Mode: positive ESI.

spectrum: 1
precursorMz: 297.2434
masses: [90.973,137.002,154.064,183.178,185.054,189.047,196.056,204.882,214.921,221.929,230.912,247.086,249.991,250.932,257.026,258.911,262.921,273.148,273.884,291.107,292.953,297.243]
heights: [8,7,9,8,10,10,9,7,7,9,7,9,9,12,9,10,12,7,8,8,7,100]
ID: Best ion formula, uncertain: C18H33O3+. This scan alone may not settle the call. Retention 506 s.

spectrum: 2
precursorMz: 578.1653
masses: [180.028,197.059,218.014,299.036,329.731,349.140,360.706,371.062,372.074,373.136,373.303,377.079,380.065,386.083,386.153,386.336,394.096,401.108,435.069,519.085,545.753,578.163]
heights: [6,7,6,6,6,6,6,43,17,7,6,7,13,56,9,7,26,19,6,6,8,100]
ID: Tentative formulas, best first: C30H28NO11+ (score 0.16, explains 81%). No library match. Retention 292 s.

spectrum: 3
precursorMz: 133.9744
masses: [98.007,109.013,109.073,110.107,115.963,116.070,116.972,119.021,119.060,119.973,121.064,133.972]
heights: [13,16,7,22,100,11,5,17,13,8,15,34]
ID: Losses from the precursor: H2O to 115.963. No formula scored well. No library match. Retention 734 s.

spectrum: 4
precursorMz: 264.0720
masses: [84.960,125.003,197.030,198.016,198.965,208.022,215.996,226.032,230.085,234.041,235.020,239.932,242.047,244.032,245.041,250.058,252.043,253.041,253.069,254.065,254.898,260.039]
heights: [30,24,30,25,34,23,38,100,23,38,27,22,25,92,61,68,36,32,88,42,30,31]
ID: Losses from the precursor: H2S to 230.085. No formula scored well. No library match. Retention 361 s.

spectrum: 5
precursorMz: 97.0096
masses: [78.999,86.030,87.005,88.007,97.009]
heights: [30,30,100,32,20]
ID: Best ion formula, uncertain: C2H3F2O2+. Some main peaks are unassigned, so the spectrum may be mixed. Retention 881 s.

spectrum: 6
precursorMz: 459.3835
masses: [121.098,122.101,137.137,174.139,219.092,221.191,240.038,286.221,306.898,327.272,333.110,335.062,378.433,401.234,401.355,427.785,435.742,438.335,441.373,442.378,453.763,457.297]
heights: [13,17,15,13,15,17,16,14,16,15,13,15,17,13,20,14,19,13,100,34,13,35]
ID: Best ion formula, uncertain: C30H51O3+. Some main peaks are unassigned, so the spectrum may be mixed. Retention 643 s.

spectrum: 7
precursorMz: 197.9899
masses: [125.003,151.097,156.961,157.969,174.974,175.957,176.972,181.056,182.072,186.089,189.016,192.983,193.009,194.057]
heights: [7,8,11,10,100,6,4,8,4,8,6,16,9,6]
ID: Reads as inorganic or metal-containing ion. (p = 0.80). Retention 589 s.

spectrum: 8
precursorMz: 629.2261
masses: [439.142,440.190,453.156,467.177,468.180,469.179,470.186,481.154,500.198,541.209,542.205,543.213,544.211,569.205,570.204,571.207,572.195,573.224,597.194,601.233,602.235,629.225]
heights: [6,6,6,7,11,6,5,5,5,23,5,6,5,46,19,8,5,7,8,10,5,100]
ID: Losses from the precursor: CO to 601.233, C2H4O2 to 569.205, C6H10O5 to 467.177. No formula scored well. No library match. Retention 431 s.

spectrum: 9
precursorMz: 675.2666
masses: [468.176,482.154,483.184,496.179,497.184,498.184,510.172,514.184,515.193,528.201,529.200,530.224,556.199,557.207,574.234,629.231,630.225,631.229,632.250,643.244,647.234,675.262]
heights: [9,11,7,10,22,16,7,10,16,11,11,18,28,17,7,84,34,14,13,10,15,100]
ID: Losses from the precursor: C2H4 to 647.234, CH4O to 643.244. No formula scored well. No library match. Retention 327 s.

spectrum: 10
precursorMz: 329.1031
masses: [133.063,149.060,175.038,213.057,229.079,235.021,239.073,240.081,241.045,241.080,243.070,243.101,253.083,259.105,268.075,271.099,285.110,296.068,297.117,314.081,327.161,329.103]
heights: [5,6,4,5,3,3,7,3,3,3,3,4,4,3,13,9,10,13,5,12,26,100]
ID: Ion C18H17O6+, likely [M+H]+ of C18H16O6; structure open. This scan alone may not settle the call. (p = 0.75). Retention 365 s.
Candidates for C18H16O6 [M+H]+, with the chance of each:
- 3'-Hydroxy-5,7,4'-trimethoxy-4-phenylcoumarin, COc1cc(OC)c2c(-c3ccc(OC)c(O)c3)cc(=O)oc2c1 0.15
- Exostemin, COc1ccc(-c2cc(=O)oc3c(O)c(OC)cc(OC)c23)cc1 0.06
- COc1cc(-c2cc(=O)oc3cc(O)ccc23)cc(OC)c1OC 0.03
- not listed 0.76
Peak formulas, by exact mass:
- 149.060 C9H9O2+ (loss of C9H8O4)
- 175.038 C10H7O3+ (loss of C8H10O3)
- 213.057 C13H9O3+ (loss of C5H8O3)
- 243.101 C15H15O3+ (loss of C3H2O3)
- 271.099 C16H15O4+ (loss of C2H2O2)
- 285.110 C17H17O4+ (loss of CO2)
- 329.103 C18H17O6+ precursor

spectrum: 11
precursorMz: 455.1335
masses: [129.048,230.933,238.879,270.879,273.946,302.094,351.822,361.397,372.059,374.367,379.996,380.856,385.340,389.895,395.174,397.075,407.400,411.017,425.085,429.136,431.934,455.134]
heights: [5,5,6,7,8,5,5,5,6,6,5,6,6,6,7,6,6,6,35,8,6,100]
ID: Best ion formula, uncertain: C22H24NaO9+. This scan alone may not settle the call. Retention 330 s.

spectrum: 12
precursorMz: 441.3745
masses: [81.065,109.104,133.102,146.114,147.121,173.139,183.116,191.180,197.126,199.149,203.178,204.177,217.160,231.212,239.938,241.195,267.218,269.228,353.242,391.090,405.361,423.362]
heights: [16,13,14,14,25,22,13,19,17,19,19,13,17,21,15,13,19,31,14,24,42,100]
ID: Best ion formula, uncertain: C30H49O2+. Some main peaks are unassigned, so the spectrum may be mixed. Retention 594 s.

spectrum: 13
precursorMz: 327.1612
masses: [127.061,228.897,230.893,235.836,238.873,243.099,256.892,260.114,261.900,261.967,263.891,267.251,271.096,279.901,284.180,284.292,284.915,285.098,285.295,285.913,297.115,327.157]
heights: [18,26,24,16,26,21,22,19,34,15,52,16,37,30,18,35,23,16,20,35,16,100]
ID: Best ion formula, uncertain: C20H23O4+. This scan alone may not settle the call. Some main peaks are unassigned, so the spectrum may be mixed. Retention 688 s.

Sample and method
Sample origin: Citrus sinensis
Mass spectrometer: maXis 4G
Preparation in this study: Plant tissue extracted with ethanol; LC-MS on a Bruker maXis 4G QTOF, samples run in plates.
Genotype: rootstock: Swingle
Health: Sick
Hlb disease rating: 5
Material: Leaf
Strain: Hamlin
Study: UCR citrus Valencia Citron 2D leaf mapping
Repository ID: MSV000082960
